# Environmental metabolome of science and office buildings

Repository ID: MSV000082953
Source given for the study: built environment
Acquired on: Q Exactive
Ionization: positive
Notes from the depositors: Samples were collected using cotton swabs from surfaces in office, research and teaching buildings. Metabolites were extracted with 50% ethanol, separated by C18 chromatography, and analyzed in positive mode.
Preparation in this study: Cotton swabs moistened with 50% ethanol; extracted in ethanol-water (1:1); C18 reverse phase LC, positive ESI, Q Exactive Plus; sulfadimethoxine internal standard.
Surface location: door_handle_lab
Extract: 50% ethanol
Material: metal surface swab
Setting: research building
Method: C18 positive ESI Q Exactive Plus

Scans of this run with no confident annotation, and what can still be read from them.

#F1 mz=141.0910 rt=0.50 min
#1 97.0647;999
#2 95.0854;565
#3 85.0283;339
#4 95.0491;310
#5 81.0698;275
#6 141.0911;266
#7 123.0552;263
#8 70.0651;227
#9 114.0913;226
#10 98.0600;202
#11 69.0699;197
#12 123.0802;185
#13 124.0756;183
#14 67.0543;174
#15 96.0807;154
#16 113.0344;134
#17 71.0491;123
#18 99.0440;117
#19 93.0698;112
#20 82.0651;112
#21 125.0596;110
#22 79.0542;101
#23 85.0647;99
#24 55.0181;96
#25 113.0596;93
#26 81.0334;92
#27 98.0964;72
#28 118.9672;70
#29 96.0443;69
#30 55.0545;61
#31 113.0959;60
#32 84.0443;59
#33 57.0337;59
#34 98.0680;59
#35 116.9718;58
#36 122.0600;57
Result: Losses from the precursor: CH2O2 to 95.0854, C2H6O to 95.0491, C4H8 to 85.0283, C2H4O2 to 81.0698. Small ions: 97.0647 C6H9O+, 95.0854 C7H11+, 85.0283 C4H5O2+. Formula: undetermined. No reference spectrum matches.

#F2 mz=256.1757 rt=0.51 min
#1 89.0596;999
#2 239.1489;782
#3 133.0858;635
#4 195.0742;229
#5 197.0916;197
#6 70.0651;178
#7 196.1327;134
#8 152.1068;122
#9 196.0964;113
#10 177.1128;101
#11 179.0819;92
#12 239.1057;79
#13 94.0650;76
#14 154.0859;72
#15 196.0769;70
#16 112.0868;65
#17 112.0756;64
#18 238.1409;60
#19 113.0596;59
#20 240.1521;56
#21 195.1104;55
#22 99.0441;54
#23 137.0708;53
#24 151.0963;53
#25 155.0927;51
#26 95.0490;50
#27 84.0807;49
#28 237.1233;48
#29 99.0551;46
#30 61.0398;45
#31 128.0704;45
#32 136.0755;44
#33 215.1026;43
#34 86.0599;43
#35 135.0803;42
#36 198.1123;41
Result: Losses from the precursor: NH3 to 239.1489. Tentatively pentaethylene glycol, OCCOCCOCCOCCOCCO (C10H22O6, [M+NH4]+). This scan alone may not settle the call. Confidence 0.55.
Ranked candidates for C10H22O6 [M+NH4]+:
  pentaethylene glycol, OCCOCCOCCOCCOCCO, p=55%
  something else, p=45%

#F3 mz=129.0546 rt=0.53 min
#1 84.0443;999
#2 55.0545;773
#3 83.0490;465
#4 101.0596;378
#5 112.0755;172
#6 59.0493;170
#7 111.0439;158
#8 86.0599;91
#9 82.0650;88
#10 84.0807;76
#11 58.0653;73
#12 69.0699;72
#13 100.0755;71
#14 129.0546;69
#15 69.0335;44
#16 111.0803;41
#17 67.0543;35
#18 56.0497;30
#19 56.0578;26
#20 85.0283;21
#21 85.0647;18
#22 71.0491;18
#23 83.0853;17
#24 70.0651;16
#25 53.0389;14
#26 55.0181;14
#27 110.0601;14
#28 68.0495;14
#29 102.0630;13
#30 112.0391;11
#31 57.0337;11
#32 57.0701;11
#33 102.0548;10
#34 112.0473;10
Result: Losses from the precursor: H2O to 111.0439, CO to 101.0596, CH2O2 to 83.0490, C2H2O3 to 55.0545. Likely formula C6H8O3 ([M+H]+, ion C6H9O3+). This scan alone may not settle the call. Confidence 0.71.

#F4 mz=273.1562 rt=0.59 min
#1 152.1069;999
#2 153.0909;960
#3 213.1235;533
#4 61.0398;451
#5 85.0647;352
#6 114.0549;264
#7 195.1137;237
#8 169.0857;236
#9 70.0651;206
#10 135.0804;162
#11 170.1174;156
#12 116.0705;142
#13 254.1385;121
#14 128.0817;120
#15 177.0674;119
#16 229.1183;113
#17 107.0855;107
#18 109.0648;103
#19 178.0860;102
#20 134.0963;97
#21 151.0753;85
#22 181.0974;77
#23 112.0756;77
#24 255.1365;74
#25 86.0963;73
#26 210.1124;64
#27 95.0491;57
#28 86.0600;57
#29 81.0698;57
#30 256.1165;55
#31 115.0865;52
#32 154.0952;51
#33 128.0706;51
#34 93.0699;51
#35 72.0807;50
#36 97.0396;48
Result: Small ions: 152.1069 C9H14NO+, 114.0549 C5H8NO2+, 85.0647 C5H9O+. Formula: undetermined. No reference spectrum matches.

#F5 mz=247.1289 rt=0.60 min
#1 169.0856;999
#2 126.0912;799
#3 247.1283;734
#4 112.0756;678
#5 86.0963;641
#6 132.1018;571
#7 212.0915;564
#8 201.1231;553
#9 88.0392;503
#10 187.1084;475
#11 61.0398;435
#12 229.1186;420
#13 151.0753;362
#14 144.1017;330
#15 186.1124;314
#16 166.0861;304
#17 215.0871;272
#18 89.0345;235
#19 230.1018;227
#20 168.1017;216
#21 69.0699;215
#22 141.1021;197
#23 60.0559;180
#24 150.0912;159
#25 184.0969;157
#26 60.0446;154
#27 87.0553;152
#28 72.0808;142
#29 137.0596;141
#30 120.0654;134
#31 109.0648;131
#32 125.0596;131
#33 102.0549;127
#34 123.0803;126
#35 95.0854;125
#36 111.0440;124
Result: Losses from the precursor: H2O to 229.1186, H2O + NH3 to 212.0915, CH2O2 to 201.1231, C2H4O2 to 187.1084. [M+H]+ of C10H18N2O5; a weak lead is aspartylleucine, CC(C)CC(NC(=O)C(N)CC(=O)O)C(=O)O or something close to it. Class: Carboxylic acids and derivatives. Confidence 0.55.
Ranked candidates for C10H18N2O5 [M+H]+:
  aspartylleucine, CC(C)CC(NC(=O)C(N)CC(=O)O)C(=O)O, p=22%
  Asp-Ile, CCC(C)C(NC(=O)C(N)CC(=O)O)C(=O)O, p=8%
  something else, p=70%

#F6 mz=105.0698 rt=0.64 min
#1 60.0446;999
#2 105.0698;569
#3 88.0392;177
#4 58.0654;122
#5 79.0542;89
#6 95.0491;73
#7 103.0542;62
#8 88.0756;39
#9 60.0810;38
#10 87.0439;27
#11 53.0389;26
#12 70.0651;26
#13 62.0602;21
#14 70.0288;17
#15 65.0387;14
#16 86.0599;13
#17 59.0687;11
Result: Best ion formula, uncertain: C8H9+. This scan alone may not settle the call. Some main peaks are unassigned, so the spectrum may be mixed.

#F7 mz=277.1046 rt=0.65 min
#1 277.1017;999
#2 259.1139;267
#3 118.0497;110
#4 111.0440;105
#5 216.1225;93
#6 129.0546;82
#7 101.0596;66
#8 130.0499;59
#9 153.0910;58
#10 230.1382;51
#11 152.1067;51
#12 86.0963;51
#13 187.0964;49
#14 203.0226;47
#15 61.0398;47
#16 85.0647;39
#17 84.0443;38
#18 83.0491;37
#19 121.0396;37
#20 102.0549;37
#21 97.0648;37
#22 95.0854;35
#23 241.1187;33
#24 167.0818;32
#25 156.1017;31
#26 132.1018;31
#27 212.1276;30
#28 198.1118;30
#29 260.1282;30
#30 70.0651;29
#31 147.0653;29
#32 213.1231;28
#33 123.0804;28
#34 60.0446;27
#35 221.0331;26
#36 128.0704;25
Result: Small ions: 129.0546 C6H9O3+, 118.0497 C4H8NO3+, 111.0440 C6H7O2+. Formula: undetermined. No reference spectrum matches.

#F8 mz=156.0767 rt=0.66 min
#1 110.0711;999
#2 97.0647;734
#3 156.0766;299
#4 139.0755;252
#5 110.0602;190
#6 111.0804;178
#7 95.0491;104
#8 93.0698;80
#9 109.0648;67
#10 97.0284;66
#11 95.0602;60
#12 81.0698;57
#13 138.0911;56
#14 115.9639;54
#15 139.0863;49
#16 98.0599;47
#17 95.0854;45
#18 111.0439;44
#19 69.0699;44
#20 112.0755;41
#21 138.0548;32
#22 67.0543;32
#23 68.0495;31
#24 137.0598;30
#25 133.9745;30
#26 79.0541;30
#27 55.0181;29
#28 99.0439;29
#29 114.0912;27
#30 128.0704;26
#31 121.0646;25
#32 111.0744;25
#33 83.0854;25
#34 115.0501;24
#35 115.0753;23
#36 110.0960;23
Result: Losses from the precursor: CH2O2 to 110.0711. [M+H]+ of C6H9N3O2, probably histidine, NC(Cc1c[nH]cn1)C(=O)O.

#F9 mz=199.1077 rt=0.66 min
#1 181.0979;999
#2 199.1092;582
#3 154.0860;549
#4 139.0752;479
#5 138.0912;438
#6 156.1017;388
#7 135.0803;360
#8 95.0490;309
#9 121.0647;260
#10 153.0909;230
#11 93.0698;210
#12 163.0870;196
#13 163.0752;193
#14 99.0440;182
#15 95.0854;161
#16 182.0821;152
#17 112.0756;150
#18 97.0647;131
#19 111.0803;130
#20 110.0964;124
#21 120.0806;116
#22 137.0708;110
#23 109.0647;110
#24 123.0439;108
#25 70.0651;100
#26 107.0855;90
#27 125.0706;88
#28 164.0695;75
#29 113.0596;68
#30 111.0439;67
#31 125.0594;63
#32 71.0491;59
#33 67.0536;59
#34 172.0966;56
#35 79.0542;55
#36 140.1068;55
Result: Losses from the precursor: H2O to 181.0979, 2 H2O to 163.0870, HNCO to 156.1017, CH3NO to 154.0860. Ranked ion formulas (unconfirmed): C9H15N2O3+ 0.94. If right, neutral C9H14N2O3, [M+H]+. Assuming C9H15N2O3+: fragments: 181.0979 C9H13N2O2+, 154.0860 C8H12NO2+. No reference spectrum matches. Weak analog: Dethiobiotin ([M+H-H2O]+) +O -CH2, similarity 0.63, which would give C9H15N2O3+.

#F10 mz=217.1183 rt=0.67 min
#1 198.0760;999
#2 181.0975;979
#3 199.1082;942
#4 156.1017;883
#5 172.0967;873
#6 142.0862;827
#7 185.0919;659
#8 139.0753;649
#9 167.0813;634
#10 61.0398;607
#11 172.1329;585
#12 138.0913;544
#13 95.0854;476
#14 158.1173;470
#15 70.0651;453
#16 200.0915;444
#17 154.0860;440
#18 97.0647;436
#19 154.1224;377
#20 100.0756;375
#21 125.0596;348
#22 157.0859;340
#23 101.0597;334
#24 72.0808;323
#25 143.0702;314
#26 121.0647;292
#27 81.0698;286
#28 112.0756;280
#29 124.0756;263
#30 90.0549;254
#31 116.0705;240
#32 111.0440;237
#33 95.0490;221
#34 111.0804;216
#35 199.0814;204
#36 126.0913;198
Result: Losses from the precursor: H2O to 199.1082, 2 H2O to 181.0975, CH3NO to 172.0967, C2H5NO2 to 142.0862. Peaks explained: 199.1082 C9H15N2O3+, 181.0975 C9H13N2O2+, 172.0967 C8H14NO3+, 156.1017 C8H14NO2+. Likely formula C9H16N2O4 ([M+H]+, ion C9H17N2O4+). Confidence 0.91.

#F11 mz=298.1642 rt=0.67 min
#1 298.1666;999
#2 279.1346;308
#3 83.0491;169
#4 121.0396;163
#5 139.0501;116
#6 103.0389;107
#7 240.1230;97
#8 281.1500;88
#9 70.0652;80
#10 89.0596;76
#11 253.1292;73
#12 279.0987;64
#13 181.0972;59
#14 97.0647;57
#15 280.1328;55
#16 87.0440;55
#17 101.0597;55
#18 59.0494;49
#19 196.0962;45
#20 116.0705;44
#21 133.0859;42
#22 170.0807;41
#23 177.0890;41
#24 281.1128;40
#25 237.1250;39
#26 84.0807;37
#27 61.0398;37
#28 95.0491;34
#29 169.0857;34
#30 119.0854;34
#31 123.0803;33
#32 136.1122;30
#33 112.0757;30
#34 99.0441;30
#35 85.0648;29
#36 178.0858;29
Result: Small ions: 103.0389 C4H7O3+, 83.0491 C5H7O+, 70.0652 C4H8N+. Possible markers: 70.0652 (proline immonium). Formula: undetermined. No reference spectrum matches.

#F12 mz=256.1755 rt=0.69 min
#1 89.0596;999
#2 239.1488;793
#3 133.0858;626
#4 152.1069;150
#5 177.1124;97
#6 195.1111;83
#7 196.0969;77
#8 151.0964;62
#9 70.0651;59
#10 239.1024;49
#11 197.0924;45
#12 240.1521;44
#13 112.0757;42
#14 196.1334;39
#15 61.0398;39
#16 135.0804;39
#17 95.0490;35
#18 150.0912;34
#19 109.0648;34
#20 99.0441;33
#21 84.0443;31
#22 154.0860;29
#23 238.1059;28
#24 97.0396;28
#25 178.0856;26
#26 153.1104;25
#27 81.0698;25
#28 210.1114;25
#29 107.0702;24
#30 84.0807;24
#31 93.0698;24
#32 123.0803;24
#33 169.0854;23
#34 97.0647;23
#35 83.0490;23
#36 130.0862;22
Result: Losses from the precursor: NH3 to 239.1488. [M+NH4]+ of C10H22O6, probably pentaethylene glycol, OCCOCCOCCOCCOCCO. Class: Organooxygen compounds. Confidence 0.87.
Ranked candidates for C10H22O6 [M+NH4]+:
  pentaethylene glycol, OCCOCCOCCOCCOCCO, p=87%
  something else, p=13%

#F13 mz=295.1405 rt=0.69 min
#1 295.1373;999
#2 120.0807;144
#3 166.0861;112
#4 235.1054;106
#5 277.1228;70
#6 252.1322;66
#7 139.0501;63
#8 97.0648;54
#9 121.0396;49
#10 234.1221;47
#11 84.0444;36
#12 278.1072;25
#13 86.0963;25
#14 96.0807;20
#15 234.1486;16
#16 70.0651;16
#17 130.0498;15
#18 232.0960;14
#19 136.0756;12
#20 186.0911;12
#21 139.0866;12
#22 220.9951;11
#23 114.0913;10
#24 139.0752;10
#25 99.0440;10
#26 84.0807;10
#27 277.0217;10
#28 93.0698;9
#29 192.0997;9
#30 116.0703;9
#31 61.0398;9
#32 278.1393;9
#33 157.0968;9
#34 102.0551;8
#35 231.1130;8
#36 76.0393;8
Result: Small ions: 139.0501 C6H7N2O2+, 120.0807 C8H10N+, 97.0648 C6H9O+. Possible markers: 120.0807 (phenylalanine immonium). Formula: undetermined. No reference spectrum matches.

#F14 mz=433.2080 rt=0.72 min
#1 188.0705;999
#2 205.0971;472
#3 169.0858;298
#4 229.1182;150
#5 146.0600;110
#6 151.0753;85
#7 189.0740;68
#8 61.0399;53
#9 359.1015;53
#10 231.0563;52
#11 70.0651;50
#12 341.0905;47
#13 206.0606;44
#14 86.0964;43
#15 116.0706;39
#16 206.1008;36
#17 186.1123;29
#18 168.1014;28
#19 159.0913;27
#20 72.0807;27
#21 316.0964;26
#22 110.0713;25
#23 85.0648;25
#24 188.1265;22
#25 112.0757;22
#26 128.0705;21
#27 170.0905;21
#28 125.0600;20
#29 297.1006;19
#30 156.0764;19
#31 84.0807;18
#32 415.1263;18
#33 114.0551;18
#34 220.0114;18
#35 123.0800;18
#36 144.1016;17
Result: Best ion formula, uncertain: C21H29N4O6+. Confidence 0.59.
Ranked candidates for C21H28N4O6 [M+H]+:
  CC(C)C(NC(=O)C(N)CCC(=O)O)C(=O)NC(Cc1c[nH]c2ccccc12)C(=O)O, p=7%
  CC(C)C(N)C(=O)NC(CCC(=O)O)C(=O)NC(Cc1c[nH]c2ccccc12)C(=O)O, p=6%
  something else, p=87%

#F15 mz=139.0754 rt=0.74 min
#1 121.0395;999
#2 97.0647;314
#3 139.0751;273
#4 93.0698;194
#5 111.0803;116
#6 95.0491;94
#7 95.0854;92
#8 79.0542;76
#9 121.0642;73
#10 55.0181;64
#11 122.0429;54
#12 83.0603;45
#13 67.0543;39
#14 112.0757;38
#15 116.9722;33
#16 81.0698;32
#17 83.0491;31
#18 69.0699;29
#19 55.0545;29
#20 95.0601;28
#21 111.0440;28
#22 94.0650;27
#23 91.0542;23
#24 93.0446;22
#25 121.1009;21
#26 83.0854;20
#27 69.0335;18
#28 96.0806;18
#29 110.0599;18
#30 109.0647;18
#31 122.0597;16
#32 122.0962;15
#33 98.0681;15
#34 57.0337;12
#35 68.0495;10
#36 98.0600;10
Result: Losses from the precursor: CO to 111.0803, C2H2O to 97.0647, CH2O2 to 93.0698. The ion is C8H11O2+.
